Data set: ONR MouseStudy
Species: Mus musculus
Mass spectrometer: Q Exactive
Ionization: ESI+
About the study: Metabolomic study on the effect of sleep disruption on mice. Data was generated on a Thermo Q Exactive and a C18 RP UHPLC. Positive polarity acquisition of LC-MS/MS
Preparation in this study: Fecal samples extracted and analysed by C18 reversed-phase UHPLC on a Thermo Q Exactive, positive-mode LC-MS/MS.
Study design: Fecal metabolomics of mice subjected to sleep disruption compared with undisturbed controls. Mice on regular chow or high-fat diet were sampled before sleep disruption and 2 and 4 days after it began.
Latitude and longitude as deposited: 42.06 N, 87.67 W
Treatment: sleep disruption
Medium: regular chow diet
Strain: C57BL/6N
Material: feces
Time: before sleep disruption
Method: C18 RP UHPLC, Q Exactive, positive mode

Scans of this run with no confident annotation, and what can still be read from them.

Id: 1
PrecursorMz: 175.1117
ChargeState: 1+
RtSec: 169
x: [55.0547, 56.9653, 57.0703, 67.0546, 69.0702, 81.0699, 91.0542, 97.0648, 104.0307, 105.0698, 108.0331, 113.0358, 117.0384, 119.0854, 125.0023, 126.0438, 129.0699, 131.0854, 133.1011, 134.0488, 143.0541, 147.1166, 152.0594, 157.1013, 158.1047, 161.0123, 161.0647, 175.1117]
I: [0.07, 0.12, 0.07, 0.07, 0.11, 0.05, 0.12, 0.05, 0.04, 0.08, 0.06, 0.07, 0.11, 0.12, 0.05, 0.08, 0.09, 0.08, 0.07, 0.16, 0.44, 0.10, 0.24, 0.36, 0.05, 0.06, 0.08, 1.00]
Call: Best ion formula, uncertain: C12H15O+. Possibly formed in the source.

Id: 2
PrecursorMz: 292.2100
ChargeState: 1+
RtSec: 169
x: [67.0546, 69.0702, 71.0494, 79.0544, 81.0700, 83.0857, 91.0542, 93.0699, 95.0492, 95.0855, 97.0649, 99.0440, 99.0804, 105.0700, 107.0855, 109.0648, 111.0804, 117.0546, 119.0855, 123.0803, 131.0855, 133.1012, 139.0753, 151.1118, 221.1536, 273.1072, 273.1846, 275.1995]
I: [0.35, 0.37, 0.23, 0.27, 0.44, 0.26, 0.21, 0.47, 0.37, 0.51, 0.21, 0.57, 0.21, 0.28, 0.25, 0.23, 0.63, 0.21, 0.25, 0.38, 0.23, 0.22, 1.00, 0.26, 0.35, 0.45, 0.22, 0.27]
annotation: ["C5H7+", "C5H9+", "C4H7O+", "C6H7+", "C6H9+", "C6H11+", "C7H7+", "C7H9+", "C6H7O+", "C7H11+", "C6H9O+", "C5H7O2+", "C6H11O+", "C8H9+", "C8H11+", "C7H9O+", "C7H11O+", "C5H9O3+", "C9H11+", "C8H11O+", "C10H11+", null, "C8H11O2+", "C10H15O+", "C14H21O2+ (H9NO3 lost)", null, null, null]
Call: A weak lead: FA 14:1;O3, C14H26O5, [M+NH4]+. (p = 0.56)

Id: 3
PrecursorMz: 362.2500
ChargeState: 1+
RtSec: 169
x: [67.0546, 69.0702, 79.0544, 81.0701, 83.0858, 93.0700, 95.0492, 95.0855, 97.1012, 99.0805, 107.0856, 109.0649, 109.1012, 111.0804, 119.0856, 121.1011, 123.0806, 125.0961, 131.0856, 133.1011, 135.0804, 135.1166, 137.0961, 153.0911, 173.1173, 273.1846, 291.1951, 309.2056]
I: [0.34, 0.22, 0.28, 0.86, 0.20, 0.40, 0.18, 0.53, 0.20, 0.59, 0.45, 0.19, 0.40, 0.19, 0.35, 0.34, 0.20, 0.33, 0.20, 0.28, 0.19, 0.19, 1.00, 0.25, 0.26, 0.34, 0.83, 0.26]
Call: Small ions: 135.1166 C10H15+, 131.0856 C10H11+, 119.0856 C9H11+, 109.1012 C8H13+, 107.0856 C8H11+, 97.1012 C7H13+, 95.0855 C7H11+, 93.0700 C7H9+, 83.0858 C6H11+, 81.0701 C6H9+, 79.0544 C6H7+, 69.0702 C5H9+, 67.0546 C5H7+.

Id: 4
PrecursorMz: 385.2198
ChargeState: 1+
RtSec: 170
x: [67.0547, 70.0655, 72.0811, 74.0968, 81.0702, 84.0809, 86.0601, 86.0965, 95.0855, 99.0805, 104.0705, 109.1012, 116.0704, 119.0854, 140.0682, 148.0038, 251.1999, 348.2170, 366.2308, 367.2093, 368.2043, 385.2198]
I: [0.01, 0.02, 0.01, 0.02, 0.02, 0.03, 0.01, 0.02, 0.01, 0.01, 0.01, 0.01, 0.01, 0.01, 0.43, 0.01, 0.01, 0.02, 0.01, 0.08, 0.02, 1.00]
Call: The ion is C18H34NaO7+. This ion alone may not settle the call.

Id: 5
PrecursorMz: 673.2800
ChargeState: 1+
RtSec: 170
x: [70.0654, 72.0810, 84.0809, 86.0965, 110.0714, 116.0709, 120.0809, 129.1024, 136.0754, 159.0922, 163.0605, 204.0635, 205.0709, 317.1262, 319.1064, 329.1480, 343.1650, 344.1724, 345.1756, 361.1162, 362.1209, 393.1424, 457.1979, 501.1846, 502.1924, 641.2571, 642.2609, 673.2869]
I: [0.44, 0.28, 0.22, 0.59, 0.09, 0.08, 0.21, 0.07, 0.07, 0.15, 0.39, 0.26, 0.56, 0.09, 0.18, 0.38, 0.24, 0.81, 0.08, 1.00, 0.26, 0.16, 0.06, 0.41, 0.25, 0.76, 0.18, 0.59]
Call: Neutral losses: CH4O to 641.2571. Small ions: 120.0809 C8H10N+, 116.0709 C5H10NO2+, 86.0965 C5H12N+, 84.0809 C5H10N+, 72.0810 C4H10N+, 70.0654 C4H8N+. Commonly read as 120.0809 (phenylalanine immonium), 84.0809 (lysine or pipecolate immonium), 70.0654 (proline immonium), though other structures fit.

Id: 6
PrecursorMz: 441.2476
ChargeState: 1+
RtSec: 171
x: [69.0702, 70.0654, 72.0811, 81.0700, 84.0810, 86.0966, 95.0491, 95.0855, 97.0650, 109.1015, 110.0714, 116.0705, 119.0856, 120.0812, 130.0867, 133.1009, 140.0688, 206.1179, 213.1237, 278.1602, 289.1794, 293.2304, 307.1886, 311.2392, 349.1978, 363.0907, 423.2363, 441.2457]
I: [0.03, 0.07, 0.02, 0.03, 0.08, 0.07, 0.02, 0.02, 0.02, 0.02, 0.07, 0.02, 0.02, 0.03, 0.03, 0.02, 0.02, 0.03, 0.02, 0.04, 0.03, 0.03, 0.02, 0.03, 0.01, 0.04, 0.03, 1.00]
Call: Neutral losses: H2O to 423.2363. Small ions: 130.0867 C6H12NO2+, 120.0812 C8H10N+, 119.0856 C9H11+, 116.0705 C5H10NO2+, 109.1015 C8H13+, 95.0855 C7H11+, 86.0966 C5H12N+, 84.0810 C5H10N+, 81.0700 C6H9+, 72.0811 C4H10N+, 70.0654 C4H8N+, 69.0702 C5H9+. Commonly read as 120.0812 (phenylalanine immonium), 86.0966 (leucine or isoleucine immonium), 84.0810 (lysine or pipecolate immonium), though other structures fit.

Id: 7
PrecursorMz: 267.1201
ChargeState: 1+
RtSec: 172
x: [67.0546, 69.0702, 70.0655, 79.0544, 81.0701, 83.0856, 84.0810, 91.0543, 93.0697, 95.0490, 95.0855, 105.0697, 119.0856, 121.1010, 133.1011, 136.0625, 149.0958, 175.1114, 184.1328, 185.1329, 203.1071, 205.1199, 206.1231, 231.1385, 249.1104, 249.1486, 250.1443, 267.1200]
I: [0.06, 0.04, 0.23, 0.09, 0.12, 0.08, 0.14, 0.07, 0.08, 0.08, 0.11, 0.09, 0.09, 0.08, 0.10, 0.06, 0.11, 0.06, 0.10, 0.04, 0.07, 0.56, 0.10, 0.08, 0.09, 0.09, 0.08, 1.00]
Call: Neutral losses: H2O to 249.1104. Small ions: 105.0697 C8H9+, 95.0855 C7H11+, 93.0697 C7H9+, 91.0543 C7H7+, 84.0810 C5H10N+, 83.0856 C6H11+, 81.0701 C6H9+, 79.0544 C6H7+, 70.0655 C4H8N+, 69.0702 C5H9+, 67.0546 C5H7+. Commonly read as 84.0810 (lysine or pipecolate immonium), 70.0655 (proline immonium), though other structures fit.

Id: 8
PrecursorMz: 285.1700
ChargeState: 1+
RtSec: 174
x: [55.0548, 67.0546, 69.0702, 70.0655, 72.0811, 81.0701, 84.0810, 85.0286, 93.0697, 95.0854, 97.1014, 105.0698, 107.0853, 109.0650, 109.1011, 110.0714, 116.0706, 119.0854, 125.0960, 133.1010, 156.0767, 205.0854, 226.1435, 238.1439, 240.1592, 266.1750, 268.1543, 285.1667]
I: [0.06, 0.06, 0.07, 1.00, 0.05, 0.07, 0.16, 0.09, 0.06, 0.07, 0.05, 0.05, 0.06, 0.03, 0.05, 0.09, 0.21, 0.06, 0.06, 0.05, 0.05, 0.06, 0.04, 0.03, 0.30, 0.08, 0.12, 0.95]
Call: Small ions: 119.0854 C9H11+, 109.1011 C8H13+, 107.0853 C8H11+, 105.0698 C8H9+, 97.1014 C7H13+, 95.0854 C7H11+, 93.0697 C7H9+, 85.0286 C4H5O2+, 84.0810 C5H10N+, 81.0701 C6H9+, 72.0811 C4H10N+, 70.0655 C4H8N+, 69.0702 C5H9+, 67.0546 C5H7+, 55.0548 C4H7+. Commonly read as 84.0810 (lysine or pipecolate immonium), 70.0655 (proline immonium), though other structures fit.
